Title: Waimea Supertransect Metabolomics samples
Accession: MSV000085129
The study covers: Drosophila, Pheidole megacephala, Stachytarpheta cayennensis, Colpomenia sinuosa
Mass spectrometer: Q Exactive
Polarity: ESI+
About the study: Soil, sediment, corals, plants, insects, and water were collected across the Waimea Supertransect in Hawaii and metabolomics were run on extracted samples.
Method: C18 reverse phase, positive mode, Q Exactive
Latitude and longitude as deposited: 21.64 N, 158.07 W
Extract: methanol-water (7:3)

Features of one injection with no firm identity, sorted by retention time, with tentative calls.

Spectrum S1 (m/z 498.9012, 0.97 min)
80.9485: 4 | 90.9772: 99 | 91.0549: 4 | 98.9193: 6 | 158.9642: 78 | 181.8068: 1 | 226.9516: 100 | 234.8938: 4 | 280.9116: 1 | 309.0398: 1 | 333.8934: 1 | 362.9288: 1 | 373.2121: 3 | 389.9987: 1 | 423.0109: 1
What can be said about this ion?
Likely salt cluster ion: C7H3O10F6Na6+.

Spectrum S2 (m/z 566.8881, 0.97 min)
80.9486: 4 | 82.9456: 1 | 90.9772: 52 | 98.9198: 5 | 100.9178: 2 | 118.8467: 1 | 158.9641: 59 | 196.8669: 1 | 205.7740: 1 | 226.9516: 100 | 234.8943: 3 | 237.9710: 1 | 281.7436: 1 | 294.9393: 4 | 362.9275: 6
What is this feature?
Reads as inorganic or metal-containing ion.

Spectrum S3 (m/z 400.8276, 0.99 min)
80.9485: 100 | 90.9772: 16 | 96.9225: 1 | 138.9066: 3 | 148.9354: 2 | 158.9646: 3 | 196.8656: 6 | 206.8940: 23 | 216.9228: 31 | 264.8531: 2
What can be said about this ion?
Reads as inorganic or metal-containing ion.

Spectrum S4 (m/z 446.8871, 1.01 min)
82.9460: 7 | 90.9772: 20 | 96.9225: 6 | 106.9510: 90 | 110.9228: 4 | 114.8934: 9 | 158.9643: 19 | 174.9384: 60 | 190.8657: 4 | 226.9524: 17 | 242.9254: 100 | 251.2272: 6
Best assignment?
Reads as inorganic or metal-containing ion.

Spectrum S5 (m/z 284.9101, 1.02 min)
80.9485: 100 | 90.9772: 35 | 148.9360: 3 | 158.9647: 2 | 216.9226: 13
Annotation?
Reads as inorganic or metal-containing ion.

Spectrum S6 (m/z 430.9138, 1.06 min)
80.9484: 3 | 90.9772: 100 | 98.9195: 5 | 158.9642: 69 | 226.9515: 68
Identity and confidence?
Likely salt cluster ion: C6H6O12Na7+.

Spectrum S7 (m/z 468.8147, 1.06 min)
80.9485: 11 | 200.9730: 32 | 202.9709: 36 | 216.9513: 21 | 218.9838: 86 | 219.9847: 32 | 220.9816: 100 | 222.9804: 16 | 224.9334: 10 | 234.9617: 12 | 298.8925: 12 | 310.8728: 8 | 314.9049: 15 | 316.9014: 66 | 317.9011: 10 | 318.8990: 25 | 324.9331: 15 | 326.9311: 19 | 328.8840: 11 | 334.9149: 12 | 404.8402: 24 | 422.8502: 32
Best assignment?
Reads as inorganic or metal-containing ion.

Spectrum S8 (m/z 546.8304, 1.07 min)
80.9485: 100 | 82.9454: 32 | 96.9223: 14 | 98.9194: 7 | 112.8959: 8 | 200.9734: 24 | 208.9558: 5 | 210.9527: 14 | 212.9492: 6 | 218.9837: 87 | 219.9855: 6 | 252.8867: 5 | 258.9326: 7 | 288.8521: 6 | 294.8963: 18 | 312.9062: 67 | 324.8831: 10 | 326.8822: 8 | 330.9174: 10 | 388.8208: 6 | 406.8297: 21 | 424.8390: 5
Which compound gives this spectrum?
Reads as inorganic or metal-containing ion.

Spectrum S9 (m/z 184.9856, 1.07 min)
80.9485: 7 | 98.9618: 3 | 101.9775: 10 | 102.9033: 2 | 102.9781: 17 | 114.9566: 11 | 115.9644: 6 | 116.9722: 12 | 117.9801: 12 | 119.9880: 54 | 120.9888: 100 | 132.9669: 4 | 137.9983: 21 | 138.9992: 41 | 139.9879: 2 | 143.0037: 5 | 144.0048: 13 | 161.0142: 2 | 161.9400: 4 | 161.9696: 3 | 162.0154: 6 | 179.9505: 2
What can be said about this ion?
Reads as inorganic or metal-containing ion.

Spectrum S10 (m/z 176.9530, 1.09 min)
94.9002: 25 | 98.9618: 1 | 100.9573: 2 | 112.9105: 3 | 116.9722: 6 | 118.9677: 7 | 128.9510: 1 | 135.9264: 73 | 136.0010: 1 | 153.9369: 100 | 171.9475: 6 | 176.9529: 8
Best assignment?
Reads as inorganic or metal-containing ion.

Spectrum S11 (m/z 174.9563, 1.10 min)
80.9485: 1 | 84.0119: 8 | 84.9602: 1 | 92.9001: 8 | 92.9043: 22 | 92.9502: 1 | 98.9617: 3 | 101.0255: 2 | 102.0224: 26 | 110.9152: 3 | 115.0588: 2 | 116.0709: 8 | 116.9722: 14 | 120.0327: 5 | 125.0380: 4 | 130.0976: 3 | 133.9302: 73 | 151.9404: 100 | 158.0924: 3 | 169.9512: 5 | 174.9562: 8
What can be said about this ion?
Reads as inorganic or metal-containing ion.

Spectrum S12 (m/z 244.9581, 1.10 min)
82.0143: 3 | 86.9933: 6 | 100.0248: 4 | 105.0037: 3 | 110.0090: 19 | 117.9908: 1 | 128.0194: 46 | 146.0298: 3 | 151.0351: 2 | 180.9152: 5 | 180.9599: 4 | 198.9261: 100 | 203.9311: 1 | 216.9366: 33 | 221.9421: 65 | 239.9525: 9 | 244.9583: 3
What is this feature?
Reads as inorganic or metal-containing ion.

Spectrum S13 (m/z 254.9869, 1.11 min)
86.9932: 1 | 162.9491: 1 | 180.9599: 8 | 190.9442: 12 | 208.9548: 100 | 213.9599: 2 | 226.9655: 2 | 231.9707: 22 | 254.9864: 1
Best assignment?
Reads as inorganic or metal-containing ion.

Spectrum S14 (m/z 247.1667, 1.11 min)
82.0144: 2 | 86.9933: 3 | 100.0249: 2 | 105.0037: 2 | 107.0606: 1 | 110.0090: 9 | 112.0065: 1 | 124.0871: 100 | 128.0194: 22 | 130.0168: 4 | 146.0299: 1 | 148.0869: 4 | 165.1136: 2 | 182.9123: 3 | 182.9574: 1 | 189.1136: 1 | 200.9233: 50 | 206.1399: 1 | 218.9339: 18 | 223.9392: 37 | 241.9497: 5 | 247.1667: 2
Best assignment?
The ion is C12H19N6+. This ion alone may not settle the call. Some main peaks are unassigned, so the spectrum may be mixed.

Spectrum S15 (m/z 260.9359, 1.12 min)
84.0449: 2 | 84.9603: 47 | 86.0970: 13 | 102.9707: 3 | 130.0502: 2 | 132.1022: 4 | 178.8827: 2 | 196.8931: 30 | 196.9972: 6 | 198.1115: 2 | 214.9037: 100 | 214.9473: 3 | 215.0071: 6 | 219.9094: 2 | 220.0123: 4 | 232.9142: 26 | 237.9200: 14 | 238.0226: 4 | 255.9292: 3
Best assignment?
Reads as inorganic or metal-containing ion.

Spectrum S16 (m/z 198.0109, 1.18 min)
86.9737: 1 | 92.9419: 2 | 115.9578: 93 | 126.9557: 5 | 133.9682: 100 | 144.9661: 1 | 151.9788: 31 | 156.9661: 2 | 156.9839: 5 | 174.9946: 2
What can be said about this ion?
Reads as inorganic or metal-containing ion.

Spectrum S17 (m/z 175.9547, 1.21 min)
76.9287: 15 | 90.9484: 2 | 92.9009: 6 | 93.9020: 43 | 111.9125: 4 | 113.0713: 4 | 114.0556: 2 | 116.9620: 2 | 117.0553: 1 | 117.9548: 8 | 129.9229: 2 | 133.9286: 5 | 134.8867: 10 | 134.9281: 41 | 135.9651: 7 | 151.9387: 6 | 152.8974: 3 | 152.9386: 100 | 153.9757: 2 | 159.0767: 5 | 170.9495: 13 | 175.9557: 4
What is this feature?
Reads as inorganic or metal-containing ion.

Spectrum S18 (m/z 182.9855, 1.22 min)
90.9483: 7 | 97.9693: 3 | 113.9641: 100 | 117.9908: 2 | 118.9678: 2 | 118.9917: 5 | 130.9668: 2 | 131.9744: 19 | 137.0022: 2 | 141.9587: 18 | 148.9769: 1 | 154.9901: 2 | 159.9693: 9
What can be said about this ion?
Reads as inorganic or metal-containing ion.

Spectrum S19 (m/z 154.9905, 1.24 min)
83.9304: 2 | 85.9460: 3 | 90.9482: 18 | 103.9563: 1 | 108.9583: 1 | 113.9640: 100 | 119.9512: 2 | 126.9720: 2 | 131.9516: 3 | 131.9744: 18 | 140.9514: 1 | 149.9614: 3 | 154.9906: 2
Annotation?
Reads as inorganic or metal-containing ion.

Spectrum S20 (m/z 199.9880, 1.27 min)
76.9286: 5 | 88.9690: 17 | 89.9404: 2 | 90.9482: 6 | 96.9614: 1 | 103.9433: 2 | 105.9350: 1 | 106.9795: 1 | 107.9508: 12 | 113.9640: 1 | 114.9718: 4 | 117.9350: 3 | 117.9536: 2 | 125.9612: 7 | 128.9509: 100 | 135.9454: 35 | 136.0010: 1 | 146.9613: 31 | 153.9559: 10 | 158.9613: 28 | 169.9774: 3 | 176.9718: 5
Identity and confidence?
Reads as inorganic or metal-containing ion.

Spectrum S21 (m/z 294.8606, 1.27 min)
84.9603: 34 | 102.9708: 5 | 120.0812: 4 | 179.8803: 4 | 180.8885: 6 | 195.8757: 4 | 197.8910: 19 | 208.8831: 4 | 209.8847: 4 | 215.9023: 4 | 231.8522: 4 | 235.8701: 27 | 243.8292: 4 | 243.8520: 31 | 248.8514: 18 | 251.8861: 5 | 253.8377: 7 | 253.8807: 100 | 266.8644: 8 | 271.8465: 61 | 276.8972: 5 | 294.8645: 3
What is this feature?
Reads as inorganic or metal-containing ion.

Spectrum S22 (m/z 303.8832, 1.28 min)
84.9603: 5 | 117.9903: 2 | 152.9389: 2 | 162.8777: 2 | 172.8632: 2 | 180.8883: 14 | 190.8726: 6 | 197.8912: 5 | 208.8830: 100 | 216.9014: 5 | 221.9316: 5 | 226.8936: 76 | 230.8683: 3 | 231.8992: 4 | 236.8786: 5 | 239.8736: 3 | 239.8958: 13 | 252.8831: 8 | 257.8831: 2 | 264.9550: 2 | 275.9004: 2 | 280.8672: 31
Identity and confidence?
Reads as inorganic or metal-containing ion.
